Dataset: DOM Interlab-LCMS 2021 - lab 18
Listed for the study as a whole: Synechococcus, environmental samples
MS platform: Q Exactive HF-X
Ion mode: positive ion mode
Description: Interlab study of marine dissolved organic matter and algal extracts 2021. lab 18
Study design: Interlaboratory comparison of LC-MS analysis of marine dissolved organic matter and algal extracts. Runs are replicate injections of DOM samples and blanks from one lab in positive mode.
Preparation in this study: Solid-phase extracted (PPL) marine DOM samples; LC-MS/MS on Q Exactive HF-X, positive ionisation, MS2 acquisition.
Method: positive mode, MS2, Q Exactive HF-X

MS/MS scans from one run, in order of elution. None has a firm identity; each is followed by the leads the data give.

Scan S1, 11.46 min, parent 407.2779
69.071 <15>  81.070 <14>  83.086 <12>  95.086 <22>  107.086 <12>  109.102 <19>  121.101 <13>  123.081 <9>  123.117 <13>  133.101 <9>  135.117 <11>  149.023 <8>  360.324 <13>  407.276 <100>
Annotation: Ion C22H40NaO5+, likely [M+Na]+ of C22H40O5; structure open. This ion alone may not settle the call.
Peak formulas, by exact mass: 407.276 = precursor; 135.117 = C10H15+; 133.101 = C10H13+; 123.117 = C9H15+; 123.081 = C8H11O+; 121.101 = C9H13+; 109.102 = C8H13+; 107.086 = C8H11+; 95.086 = C7H11+; 83.086 = C6H11+; 81.070 = C6H9+; 69.071 = C5H9+

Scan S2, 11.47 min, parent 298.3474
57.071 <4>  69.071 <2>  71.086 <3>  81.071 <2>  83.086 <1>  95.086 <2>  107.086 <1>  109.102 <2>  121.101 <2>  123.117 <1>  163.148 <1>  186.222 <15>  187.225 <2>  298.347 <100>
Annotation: Tentative composition C20H44N+. Class: Organonitrogen compounds.
Peak formulas, by exact mass: 298.347 = precursor; 186.222 = C12H28N+; 83.086 = C6H11+; 71.086 = C5H11+; 69.071 = C5H9+; 57.071 = C4H9+

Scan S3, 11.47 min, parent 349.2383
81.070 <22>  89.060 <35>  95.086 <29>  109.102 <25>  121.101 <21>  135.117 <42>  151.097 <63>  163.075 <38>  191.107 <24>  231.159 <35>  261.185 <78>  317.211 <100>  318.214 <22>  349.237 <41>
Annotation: Ion C21H33O4+, likely [M+H]+ of C21H32O4; structure open.
Peak formulas, by exact mass: 349.237 = precursor; 317.211 = C20H29O3+ (CH4O lost); 261.185 = C17H25O2+ (C4H8O2 lost); 231.159 = C12H23O4+; 191.107 = C12H15O2+; 163.075 = C10H11O2+; 151.097 = C6H15O4+; 135.117 = C10H15+; 121.101 = C9H13+; 109.102 = C8H13+; 95.086 = C7H11+; 81.070 = C6H9+

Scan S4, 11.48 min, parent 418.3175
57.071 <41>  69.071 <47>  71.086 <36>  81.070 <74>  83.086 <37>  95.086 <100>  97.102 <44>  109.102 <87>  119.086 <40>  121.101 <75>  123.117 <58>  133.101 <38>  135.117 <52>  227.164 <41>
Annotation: Tentative composition C22H44NO6+.
Peak formulas, by exact mass: 227.164 = C13H23O3+; 135.117 = C10H15+; 133.101 = C10H13+; 123.117 = C9H15+; 121.101 = C9H13+; 119.086 = C9H11+; 109.102 = C8H13+; 97.102 = C7H13+; 95.086 = C7H11+; 83.086 = C6H11+; 81.070 = C6H9+; 71.086 = C5H11+; 69.071 = C5H9+; 57.071 = C4H9+

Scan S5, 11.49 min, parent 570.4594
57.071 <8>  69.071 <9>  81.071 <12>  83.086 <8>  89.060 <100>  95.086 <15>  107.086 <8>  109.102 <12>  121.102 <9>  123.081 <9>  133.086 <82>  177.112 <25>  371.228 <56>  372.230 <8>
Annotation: Ion C29H64NO9+, likely [M+NH4]+ of C29H60O9; structure open. Class: Organooxygen compounds. A better scan would help confirm this.
Peak formulas, by exact mass: 371.228 = C16H35O9+; 177.112 = C8H17O4+; 133.086 = C6H13O3+; 123.081 = C8H11O+; 121.102 = C9H13+; 109.102 = C8H13+; 107.086 = C8H11+; 95.086 = C7H11+; 89.060 = C4H9O2+; 83.086 = C6H11+; 81.071 = C6H9+; 69.071 = C5H9+; 57.071 = C4H9+
Possible structures for C29H60O9 [M+NH4]+ (probability): CCCCCCCCCCCC(C)OCCOCCOCCOCCOCCOCCOCCOCCO 0.21; CCCCCCCCCCCCCOCCOCCOCCOCCOCCOCCOCCOCCO 0.11; CCCCCCCCCCC(CC)OCCOCCOCCOCCOCCOCCOCCOCCO (in silico) 0.03; CCCCCCC(CCCCCC)OCCOCCOCCOCCOCCOCCOCCOCCO (in silico) 0.03; not listed 0.62

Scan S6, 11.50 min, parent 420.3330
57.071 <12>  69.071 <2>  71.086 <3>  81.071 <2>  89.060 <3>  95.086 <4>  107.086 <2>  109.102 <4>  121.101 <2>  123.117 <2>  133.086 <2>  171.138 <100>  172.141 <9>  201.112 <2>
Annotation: [M+NH4]+ of C22H42O6, probably Triethylene glycol bis(2-ethylhexanoate), CCCCC(CC)C(=O)OCCOCCOCCOC(=O)C(CC)CCCC.
Peak formulas, by exact mass: 171.138 = C10H19O2+ (*CCOC(=O)C(CC)CCCC); 95.086 = C7H11+; 57.071 = C4H9+ (*CCCC)
Possible structures for C22H42O6 [M+NH4]+ (probability): Triethylene glycol bis(2-ethylhexanoate), CCCCC(CC)C(=O)OCCOCCOCCOC(=O)C(CC)CCCC 0.83; not listed 0.17

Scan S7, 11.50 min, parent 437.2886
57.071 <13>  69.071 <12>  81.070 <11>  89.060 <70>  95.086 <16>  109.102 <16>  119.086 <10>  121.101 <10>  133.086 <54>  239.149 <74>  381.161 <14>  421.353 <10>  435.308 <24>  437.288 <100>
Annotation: Tentative composition C23H42NaO6+. This ion alone may not settle the call.
Peak formulas, by exact mass: 437.288 = precursor; 239.149 = C10H23O6+; 121.101 = C9H13+; 119.086 = C9H11+; 109.102 = C8H13+; 95.086 = C7H11+; 81.070 = C6H9+; 69.071 = C5H9+; 57.071 = C4H9+

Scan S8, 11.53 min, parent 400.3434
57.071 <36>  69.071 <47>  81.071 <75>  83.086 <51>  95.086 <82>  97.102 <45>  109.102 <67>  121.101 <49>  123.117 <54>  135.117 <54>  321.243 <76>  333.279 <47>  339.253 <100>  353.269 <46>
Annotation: Tentative composition C23H46NO4+.
Peak formulas, by exact mass: 333.279 = C22H37O2+ (CH9NO2 lost); 135.117 = C10H15+; 123.117 = C9H15+; 121.101 = C9H13+; 109.102 = C8H13+; 97.102 = C7H13+; 95.086 = C7H11+; 83.086 = C6H11+; 81.071 = C6H9+; 69.071 = C5H9+; 57.071 = C4H9+

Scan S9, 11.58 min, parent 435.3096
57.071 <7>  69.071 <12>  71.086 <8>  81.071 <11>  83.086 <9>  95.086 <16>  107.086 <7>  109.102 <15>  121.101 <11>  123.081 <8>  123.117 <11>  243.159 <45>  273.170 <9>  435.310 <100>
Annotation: Ion C24H44NaO5+, likely [M+Na]+ of C24H44O5; structure open. This ion alone may not settle the call.
Peak formulas, by exact mass: 435.310 = precursor; 273.170 = C14H25O5+; 243.159 = C13H23O4+; 123.117 = C9H15+; 123.081 = C8H11O+; 121.101 = C9H13+; 109.102 = C8H13+; 107.086 = C8H11+; 95.086 = C7H11+; 83.086 = C6H11+; 81.071 = C6H9+; 71.086 = C5H11+; 69.071 = C5H9+; 57.071 = C4H9+

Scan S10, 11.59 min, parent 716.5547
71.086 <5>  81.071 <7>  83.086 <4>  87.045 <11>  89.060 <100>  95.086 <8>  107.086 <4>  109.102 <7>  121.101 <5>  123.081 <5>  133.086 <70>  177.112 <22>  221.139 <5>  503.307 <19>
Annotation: Tentatively CCCCCCCCCCCCCCOCCOCCOCCOCCOCCOCCOCCOCCOCCOCCOCCO or a related isomer (C36H74O12, [M+NH4]+). Class: Organooxygen compounds.
Peak formulas, by exact mass: 503.307 = C22H47O12+; 221.139 = C10H21O5+; 177.112 = C8H17O4+; 133.086 = C6H13O3+; 123.081 = C8H11O+; 121.101 = C9H13+; 109.102 = C8H13+; 107.086 = C8H11+; 95.086 = C7H11+; 89.060 = C4H9O2+; 87.045 = C4H7O2+; 83.086 = C6H11+; 81.071 = C6H9+; 71.086 = C5H11+
Possible structures for C36H74O12 [M+NH4]+ (probability): CCCCCCCCCCCCCCOCCOCCOCCOCCOCCOCCOCCOCCOCCOCCOCCO 0.63; not listed 0.37

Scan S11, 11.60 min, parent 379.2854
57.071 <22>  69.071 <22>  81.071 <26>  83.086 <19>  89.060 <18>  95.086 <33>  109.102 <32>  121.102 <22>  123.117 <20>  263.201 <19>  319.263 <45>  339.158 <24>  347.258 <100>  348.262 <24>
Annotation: Ion C23H39O4+, likely [M+H]+ of C23H38O4; structure open.
Peak formulas, by exact mass: 347.258 = C22H35O3+ (CH4O lost); 319.263 = C21H35O2+ (C2H4O2 lost); 263.201 = C17H27O2+; 123.117 = C9H15+; 121.102 = C9H13+; 109.102 = C8H13+; 95.086 = C7H11+; 83.086 = C6H11+; 81.071 = C6H9+; 69.071 = C5H9+; 57.071 = C4H9+

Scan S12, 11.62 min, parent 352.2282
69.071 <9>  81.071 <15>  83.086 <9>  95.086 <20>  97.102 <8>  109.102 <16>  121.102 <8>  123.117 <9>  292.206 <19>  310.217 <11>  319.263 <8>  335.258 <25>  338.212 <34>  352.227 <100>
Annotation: Tentative composition C23H30NO2+.
Peak formulas, by exact mass: 352.227 = precursor; 338.212 = C22H28NO2+ (CH2 lost); 310.217 = C21H28NO+ (C2H2O lost); 292.206 = C21H26N+ (C2H4O2 lost); 123.117 = C9H15+; 121.102 = C9H13+; 109.102 = C8H13+; 97.102 = C7H13+; 95.086 = C7H11+; 83.086 = C6H11+; 81.071 = C6H9+; 69.071 = C5H9+

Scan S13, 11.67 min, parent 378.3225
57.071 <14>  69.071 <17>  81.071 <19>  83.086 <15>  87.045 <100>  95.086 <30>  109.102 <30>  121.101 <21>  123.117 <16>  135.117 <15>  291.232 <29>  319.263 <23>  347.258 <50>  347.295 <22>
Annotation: By mass alone: 135.117 C10H15+, 123.117 C9H15+, 121.101 C9H13+, 109.102 C8H13+, 95.086 C7H11+, 87.045 C4H7O2+, 83.086 C6H11+, 81.071 C6H9+, 69.071 C5H9+, 57.071 C4H9+. No confident formula. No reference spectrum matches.

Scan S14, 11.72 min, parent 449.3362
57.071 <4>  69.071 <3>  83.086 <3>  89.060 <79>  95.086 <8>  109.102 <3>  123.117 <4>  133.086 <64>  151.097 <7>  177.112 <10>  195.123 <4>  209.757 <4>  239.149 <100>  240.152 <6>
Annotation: By mass alone: 95.086 C7H11+, 89.060 C4H9O2+. No confident formula. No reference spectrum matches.

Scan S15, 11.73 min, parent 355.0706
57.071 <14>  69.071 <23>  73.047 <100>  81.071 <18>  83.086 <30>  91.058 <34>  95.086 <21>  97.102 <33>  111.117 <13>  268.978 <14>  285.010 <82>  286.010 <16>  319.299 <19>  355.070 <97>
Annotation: Reads as siloxane background ion.
